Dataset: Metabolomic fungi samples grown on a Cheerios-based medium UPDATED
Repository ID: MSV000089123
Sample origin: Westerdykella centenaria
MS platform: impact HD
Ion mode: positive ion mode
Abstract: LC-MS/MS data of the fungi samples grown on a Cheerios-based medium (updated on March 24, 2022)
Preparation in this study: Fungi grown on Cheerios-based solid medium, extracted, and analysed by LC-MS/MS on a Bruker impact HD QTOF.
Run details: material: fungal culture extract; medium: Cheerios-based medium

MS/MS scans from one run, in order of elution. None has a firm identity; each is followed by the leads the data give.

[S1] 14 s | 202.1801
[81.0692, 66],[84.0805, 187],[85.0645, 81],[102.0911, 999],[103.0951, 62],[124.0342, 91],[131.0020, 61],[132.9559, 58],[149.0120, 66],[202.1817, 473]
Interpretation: Likely formula C11H23NO2 ([M+H]+, ion C11H24NO2+). This scan alone may not settle the call.
Annotated peaks: 202.1817: precursor; 102.0911: C5H12NO+; 85.0645: C5H9O+; 84.0805: C5H10N+; 81.0692: C6H9+
Candidates for C11H23NO2 [M+H]+, with the chance of each: 4-Hydroxy-1-(2-hydroxyethyl)-2,2,6,6-tetramethylpiperidine, CC1(C)CC(O)CC(C)(C)N1CCO: 39%; not listed: 61%

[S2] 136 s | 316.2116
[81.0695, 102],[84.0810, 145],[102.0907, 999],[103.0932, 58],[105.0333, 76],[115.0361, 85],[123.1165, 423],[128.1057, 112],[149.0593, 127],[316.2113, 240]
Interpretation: Likely formula C16H29NO5 ([M+H]+, ion C16H30NO5+).
Annotated peaks: 316.2113: precursor; 149.0593: C9H9O2+; 128.1057: C7H14NO+; 123.1165: C9H15+; 105.0333: C7H5O+; 102.0907: C5H12NO+; 84.0810: C5H10N+; 81.0695: C6H9+
Candidates for C16H29NO5 [M+H]+, with the chance of each: COC(=O)CCC(=O)OCCN1C(C)(C)CC(O)CC1(C)C: 11%; CC1(C)CC(OC(=O)CCCC(=O)O)CC(C)(C)N1CCO (in silico): 3%; COC(=O)CCC(=O)OC1CC(C)(C)N(CCO)C(C)(C)C1 (in silico): 3%; not listed: 83%

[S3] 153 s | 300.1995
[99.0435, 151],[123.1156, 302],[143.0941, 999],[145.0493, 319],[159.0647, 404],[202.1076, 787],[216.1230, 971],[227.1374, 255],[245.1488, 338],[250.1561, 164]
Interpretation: Tentative composition C12H30NO7+. The call may need more than this one scan.
Annotated peaks: 216.1230: C10H18NO4+ (loss of C2H12O3); 202.1076: C9H16NO4+ (loss of C3H14O3); 159.0647: C7H11O4+; 145.0493: C6H9O4+; 123.1156: C9H15+; 99.0435: C5H7O2+

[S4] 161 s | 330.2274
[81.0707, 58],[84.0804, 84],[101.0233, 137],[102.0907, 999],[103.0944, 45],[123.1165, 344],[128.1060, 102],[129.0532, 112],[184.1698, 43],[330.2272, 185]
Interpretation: Likely formula C17H31NO5 ([M+H]+, ion C17H32NO5+).
Annotated peaks: 330.2272: precursor; 184.1698: C11H22NO+; 129.0532: C6H9O3+; 128.1060: C7H14NO+; 123.1165: C9H15+; 102.0907: C5H12NO+; 101.0233: C4H5O3+; 84.0804: C5H10N+; 81.0707: C6H9+
Candidates for C17H31NO5 [M+H]+, with the chance of each: CCOC(=O)CCC(=O)OC1CC(C)(C)N(CCO)C(C)(C)C1 (in silico): 20%; CCOC(=O)CCC(=O)OC(C)N1C(C)(C)CC(O)CC1(C)C: 3%; not listed: 77%

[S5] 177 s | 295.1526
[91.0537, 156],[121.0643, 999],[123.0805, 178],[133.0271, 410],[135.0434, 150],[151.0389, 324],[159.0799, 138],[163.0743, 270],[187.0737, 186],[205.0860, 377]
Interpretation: Tentative composition C16H23O5+.
Annotated peaks: 205.0860: C12H13O3+ (loss of C4H10O2); 163.0743: C10H11O2+; 159.0799: C11H11O+; 151.0389: C8H7O3+; 135.0434: C8H7O2+; 133.0271: C8H5O2+; 121.0643: C8H9O+; 91.0537: C7H7+

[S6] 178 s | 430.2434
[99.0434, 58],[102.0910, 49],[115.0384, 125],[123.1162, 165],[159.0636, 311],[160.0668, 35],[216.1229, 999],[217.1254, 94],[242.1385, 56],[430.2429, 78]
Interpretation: [M+H]+ of C21H35NO8, probably COC(=O)CCC(=O)OCCN1C(C)(C)CC(OC(=O)CCC(=O)OC)CC1(C)C. Likely class: Carboxylic acids and derivatives.
Annotated peaks: 430.2429: precursor; 242.1385: C12H20NO4+; 216.1229: C10H18NO4+; 123.1162: C9H15+; 115.0384: C5H7O3+; 102.0910: C5H12NO+; 99.0434: C5H7O2+
Candidates for C21H35NO8 [M+H]+, with the chance of each: COC(=O)CCC(=O)OCCN1C(C)(C)CC(OC(=O)CCC(=O)OC)CC1(C)C: 78%; not listed: 22%

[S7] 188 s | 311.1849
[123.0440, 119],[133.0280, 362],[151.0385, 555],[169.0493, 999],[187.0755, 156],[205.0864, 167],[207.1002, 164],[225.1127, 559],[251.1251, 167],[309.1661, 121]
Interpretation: Likely formula C17H26O5 ([M+H]+, ion C17H27O5+).
Annotated peaks: 225.1127: C12H17O4+ (loss of C5H10O); 207.1002: C12H15O3+; 169.0493: C8H9O4+; 151.0385: C8H7O3+; 133.0280: C8H5O2+

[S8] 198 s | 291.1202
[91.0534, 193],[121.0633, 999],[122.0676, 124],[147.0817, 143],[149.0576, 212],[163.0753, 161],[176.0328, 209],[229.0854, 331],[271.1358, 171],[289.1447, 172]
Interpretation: Tentative composition C14H20NaO5+.
Annotated peaks: 163.0753: C10H11O2+; 149.0576: C7H10NaO2+; 91.0534: C7H7+

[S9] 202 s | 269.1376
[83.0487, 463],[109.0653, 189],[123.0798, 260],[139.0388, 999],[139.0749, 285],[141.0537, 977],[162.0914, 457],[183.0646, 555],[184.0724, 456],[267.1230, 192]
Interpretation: Tentative formulas, best first: C14H21O5+ (82% of fragment height). Assuming C14H21O5+: main product ions: 183.0646 C9H11O4+, 141.0537 C7H9O3+, 139.0749 C8H11O2+, 139.0388 C7H7O3+, 109.0653 C7H9O+, 83.0487 C5H7O+. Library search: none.

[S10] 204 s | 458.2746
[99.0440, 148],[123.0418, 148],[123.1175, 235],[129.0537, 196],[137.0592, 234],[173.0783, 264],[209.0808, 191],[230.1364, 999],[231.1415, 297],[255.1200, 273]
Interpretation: Likely formula C23H39NO8 ([M+H]+, ion C23H40NO8+). This scan alone may not settle the call.
Annotated peaks: 230.1364: C11H20NO4+; 209.0808: C11H13O4+; 129.0537: C6H9O3+; 123.1175: C9H15+; 99.0440: C5H7O2+
Candidates for C23H39NO8 [M+H]+, with the chance of each: CCOC(=O)CCC(=O)OCCN1C(C)(C)CC(OC(=O)CCC(=O)OCC)CC1(C)C (in silico): 18%; not listed: 82%

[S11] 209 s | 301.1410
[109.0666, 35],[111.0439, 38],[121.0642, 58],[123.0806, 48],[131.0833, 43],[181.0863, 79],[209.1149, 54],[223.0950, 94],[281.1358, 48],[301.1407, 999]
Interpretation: Tentative composition C16H22NaO4+.
Annotated peaks: 301.1407: precursor; 209.1149: C10H18NaO3+ (loss of C6H4O); 181.0863: C10H13O3+; 121.0642: C8H9O+; 111.0439: C6H7O2+

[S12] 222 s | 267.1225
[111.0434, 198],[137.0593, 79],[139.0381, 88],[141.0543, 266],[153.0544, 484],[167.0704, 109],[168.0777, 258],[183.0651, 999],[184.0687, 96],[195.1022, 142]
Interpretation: Likely formula C14H18O5 ([M+H]+, ion C14H19O5+).
Annotated peaks: 195.1022: C11H15O3+ (loss of C3H4O2); 183.0651: C9H11O4+ (loss of C5H8O); 168.0777: C9H12O3+•; 167.0704: C9H11O3+; 153.0544: C8H9O3+; 141.0543: C7H9O3+; 139.0381: C7H7O3+; 111.0434: C6H7O2+

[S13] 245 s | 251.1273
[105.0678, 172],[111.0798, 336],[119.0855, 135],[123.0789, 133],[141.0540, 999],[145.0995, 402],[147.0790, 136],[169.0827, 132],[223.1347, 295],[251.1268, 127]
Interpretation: Likely formula C14H18O4 ([M+H]+, ion C14H19O4+).
Annotated peaks: 251.1268: precursor; 147.0790: C10H11O+; 141.0540: C7H9O3+; 119.0855: C9H11+; 111.0798: C7H11O+
Candidates, with the chance of each: COc1cc(C(C)(O)C=C(C)C(C)O)oc(=O)c1C as [M+H-H2O]+: 9%; Phomapyrone G, COc1cc(C(C)=CC2(C)OC2C)oc(=O)c1C as [M+H]+: 3%; not listed: 88%

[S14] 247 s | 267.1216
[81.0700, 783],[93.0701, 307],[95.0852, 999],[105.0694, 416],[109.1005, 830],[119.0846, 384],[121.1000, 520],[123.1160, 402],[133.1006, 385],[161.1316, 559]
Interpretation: Tentative composition C14H19O5+.
Annotated peaks: 161.1316: C12H17+; 133.1006: C10H13+; 123.1160: C9H15+; 121.1000: C9H13+; 119.0846: C9H11+; 109.1005: C8H13+; 105.0694: C8H9+; 95.0852: C7H11+; 93.0701: C7H9+; 81.0700: C6H9+

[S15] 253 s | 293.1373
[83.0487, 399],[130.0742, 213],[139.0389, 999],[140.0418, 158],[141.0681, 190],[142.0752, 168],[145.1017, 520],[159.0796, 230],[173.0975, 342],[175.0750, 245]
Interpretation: Tentative composition C16H21O5+.
Annotated peaks: 175.0750: C11H11O2+; 159.0796: C11H11O+; 145.1017: C11H13+; 139.0389: C7H7O3+; 83.0487: C5H7O+
Candidates for C16H20O5 [M+H]+, with the chance of each: COC(=O)C1(C)C2=CC=CC(=O)C2(C)CCC1OC(C)=O: 14%; CC(=O)OC1C2CC(=O)OC2CC(C)C2C=CC(=O)C21C: 12%; COC(=O)C1CC=C(COC(C)=O)CC2(C)C(=O)CC=C12: 11%; not listed: 63%

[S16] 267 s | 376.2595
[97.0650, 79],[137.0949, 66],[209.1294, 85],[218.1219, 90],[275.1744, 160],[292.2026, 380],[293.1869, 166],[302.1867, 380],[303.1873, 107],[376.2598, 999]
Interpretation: Tentative composition C21H34N3O3+. Likely class: Benzene and substituted derivatives.
Annotated peaks: 376.2598: precursor; 302.1867: C17H24N3O2+ (loss of C4H10O); 293.1869: C16H25N2O3+ (loss of C5H9N); 275.1744: C16H23N2O2+; 209.1294: C11H17N2O2+; 137.0949: C9H13O+; 97.0650: C6H9O+
Candidates for C21H33N3O3 [M+H]+, with the chance of each: CC(C)(C)C(=O)Nc1cc(NC(=O)C(C)(C)C)cc(NC(=O)C(C)(C)C)c1: 44%; not listed: 56%

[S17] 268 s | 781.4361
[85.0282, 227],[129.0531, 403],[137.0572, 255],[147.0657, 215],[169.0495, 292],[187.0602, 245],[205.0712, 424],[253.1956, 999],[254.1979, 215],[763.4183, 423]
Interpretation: Likely formula C41H64O14 ([M+H]+, ion C41H65O14+).
Annotated peaks: 253.1956: C19H25+; 205.0712: C8H13O6+; 187.0602: C8H11O5+; 169.0495: C8H9O4+; 147.0657: C6H11O4+; 85.0282: C4H5O2+

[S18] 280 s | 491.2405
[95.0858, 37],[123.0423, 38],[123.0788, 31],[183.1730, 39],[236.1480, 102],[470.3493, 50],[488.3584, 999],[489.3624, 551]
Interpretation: Tentative composition C28H36NaO6+. Another ion of the same compound would help confirm this. Some main peaks are unassigned, so the spectrum may be mixed.

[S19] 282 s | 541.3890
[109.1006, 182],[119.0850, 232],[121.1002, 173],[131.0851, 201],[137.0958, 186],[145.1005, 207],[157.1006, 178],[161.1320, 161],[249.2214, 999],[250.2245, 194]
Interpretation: Tentative composition C34H53O5+.
Annotated peaks: 249.2214: C17H29O+; 161.1320: C12H17+; 157.1006: C12H13+; 145.1005: C11H13+; 137.0958: C9H13O+; 131.0851: C10H11+; 121.1002: C9H13+; 119.0850: C9H11+; 109.1006: C8H13+
Candidates for C34H56O7 [M+H-2H2O]+, with the chance of each: Phomenolactone, CCC(C)CC(C)CC(C)C=C(C=C(C)C(O)C(C)C=CC(O)CC=CC(O)CC=CC1CC(O)CC(=O)O1)CO: 14%; not listed: 86%

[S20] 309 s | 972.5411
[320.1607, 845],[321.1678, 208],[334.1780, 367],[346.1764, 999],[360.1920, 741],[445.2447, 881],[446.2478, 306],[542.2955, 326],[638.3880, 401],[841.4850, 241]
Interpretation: No formula scored well. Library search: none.

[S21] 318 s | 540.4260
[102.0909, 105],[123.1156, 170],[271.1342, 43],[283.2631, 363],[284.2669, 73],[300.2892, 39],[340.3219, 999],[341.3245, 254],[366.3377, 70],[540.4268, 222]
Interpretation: Likely formula C31H57NO6 ([M+H]+, ion C31H58NO6+).
Annotated peaks: 540.4268: precursor; 366.3377: C23H44NO2+; 340.3219: C21H42NO2+; 283.2631: C18H35O2+; 123.1156: C9H15+; 102.0909: C5H12NO+
Candidates for C31H57NO6 [M+H]+, with the chance of each: CCCCCCCCCCCCCCCC(=O)OCCN1C(C)(C)CC(OC(=O)CCC(=O)O)CC1(C)C (in silico): 23%; not listed: 77%

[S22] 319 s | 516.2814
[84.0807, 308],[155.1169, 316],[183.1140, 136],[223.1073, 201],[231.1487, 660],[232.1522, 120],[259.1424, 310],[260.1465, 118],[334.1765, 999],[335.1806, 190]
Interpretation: Likely formula C26H37N5O6 ([M+H]+, ion C26H38N5O6+).
Annotated peaks: 334.1765: C17H24N3O4+; 259.1424: C15H19N2O2+; 231.1487: C14H19N2O+; 223.1073: C11H15N2O3+; 155.1169: C8H15N2O+; 84.0807: C5H10N+

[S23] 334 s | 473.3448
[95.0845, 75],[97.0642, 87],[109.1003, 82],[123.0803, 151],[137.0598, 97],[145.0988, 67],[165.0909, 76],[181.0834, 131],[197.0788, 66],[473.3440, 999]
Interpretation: Tentative composition C24H50NaO7+. Another ion of the same compound would help confirm this.
Annotated peaks: 473.3440: precursor; 165.0909: C10H13O2+; 109.1003: C8H13+; 97.0642: C6H9O+; 95.0845: C7H11+

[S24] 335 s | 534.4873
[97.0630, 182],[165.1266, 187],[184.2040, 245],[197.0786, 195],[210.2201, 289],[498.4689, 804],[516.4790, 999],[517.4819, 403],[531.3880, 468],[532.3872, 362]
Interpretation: Likely formula C34H63NO3 ([M+H]+, ion C34H64NO3+).
Annotated peaks: 516.4790: C34H62NO2+ (loss of H2O); 498.4689: C34H60NO+ (loss of 2 H2O); 210.2201: C14H28N+; 165.1266: C11H17O+

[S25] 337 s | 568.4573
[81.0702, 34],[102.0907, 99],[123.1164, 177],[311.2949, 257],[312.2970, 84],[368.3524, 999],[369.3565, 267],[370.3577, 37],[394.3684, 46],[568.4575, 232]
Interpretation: Likely formula C33H61NO6 ([M+H]+, ion C33H62NO6+).
Annotated peaks: 568.4575: precursor; 394.3684: C25H48NO2+; 368.3524: C23H46NO2+; 311.2949: C20H39O2+; 123.1164: C9H15+; 102.0907: C5H12NO+
Candidates for C33H61NO6 [M+H]+, with the chance of each: CCCCCCCCCCCCCCCCCC(=O)OCCN1C(C)(C)CC(OC(=O)CCC(=O)O)CC1(C)C (in silico): 21%; not listed: 79%

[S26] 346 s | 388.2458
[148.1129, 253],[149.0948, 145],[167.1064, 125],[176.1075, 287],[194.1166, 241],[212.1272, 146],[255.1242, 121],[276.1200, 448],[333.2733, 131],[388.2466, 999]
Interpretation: Tentative composition C21H35NNaO4+. Another ion of the same compound would help confirm this.
Annotated peaks: 388.2466: precursor; 276.1200: C13H19NNaO4+; 212.1272: C11H18NO3+; 194.1166: C11H16NO2+; 176.1075: C11H14NO+; 167.1064: C10H15O2+; 149.0948: C10H13O+; 148.1129: C10H14N+

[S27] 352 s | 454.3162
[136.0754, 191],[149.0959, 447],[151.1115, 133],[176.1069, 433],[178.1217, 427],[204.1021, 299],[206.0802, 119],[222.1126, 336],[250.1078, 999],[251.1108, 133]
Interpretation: Tentative composition C25H44NO6+. Another ion of the same compound would help confirm this.
Annotated peaks: 222.1126: C12H16NO3+; 206.0802: C11H12NO3+; 204.1021: C12H14NO2+; 178.1217: C11H16NO+; 176.1069: C11H14NO+; 151.1115: C10H15O+; 149.0959: C10H13O+; 136.0754: C8H10NO+

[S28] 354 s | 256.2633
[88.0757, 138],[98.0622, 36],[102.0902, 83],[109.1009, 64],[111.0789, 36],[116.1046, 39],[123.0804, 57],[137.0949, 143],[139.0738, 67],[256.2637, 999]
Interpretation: The ion is C16H34NO+.

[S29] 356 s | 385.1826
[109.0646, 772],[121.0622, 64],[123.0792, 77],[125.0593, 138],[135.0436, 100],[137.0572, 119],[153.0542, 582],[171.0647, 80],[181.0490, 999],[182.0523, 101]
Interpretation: No formula scored well. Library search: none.

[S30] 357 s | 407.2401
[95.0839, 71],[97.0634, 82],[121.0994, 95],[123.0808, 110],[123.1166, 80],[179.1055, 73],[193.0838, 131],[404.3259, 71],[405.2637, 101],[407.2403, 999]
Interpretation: Tentative composition C21H36NaO6+. This scan alone may not settle the call.
Annotated peaks: 407.2403: precursor; 193.0838: C9H14NaO3+; 179.1055: C11H15O2+; 123.1166: C9H15+

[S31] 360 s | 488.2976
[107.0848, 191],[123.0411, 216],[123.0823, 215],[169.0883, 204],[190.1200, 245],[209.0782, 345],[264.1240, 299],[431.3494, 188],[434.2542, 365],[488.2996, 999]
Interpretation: Tentative composition C26H43NNaO6+.
Annotated peaks: 488.2996: precursor; 264.1240: C14H18NO4+; 209.0782: C9H14NaO4+; 190.1200: C10H17NNaO+; 169.0883: C12H11N+•; 107.0848: C8H11+

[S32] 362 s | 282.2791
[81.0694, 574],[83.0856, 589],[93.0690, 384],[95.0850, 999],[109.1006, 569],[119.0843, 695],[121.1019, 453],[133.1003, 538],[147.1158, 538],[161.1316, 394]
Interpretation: Tentative composition C18H36NO+.
Annotated peaks: 147.1158: C11H15+; 133.1003: C10H13+; 121.1019: C9H13+; 119.0843: C9H11+; 109.1006: C8H13+; 95.0850: C7H11+; 93.0690: C7H9+; 83.0856: C6H11+; 81.0694: C6H9+

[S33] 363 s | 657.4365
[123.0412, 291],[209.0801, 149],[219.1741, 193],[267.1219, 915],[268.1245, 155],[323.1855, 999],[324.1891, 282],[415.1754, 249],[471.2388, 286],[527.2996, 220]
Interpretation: [M+H]+ of C39H60O8; a weak lead is CC(C)(C)c1cc(CCC(=O)OCC(CO)(CO)COC(=O)CCc2cc(C(C)(C)C)c(O)c(C(C)(C)C)c2)cc(C(C)(C)C)c1O or something close to it.
Annotated peaks: 527.2996: C31H43O7+; 471.2388: C27H35O7+; 415.1754: C23H27O7+; 323.1855: C18H27O5+; 267.1219: C14H19O5+; 219.1741: C15H23O+; 209.0801: C11H13O4+
Candidates for C39H60O8 [M+H]+, with the chance of each: CC(C)(C)c1cc(CCC(=O)OCC(CO)(CO)COC(=O)CCc2cc(C(C)(C)C)c(O)c(C(C)(C)C)c2)cc(C(C)(C)C)c1O: 39%; CC(C)(C)c1cc(CCC(=O)OCC(C)(COC(=O)CCc2cc(C(C)(C)C)c(O)c(C(C)(C)C)c2)C(O)O)cc(C(C)(C)C)c1O: 6%; not listed: 55%

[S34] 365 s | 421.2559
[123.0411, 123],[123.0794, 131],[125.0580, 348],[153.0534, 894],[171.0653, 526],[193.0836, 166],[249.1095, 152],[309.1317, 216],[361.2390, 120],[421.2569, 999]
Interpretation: Tentative composition C22H38NaO6+.
Annotated peaks: 421.2569: precursor; 361.2390: C22H33O4+ (loss of H5NaO2); 309.1317: C14H22NaO6+; 249.1095: C12H18NaO4+; 193.0836: C9H14NaO3+; 171.0653: C8H11O4+; 153.0534: C8H9O3+; 125.0580: C5H10NaO2+
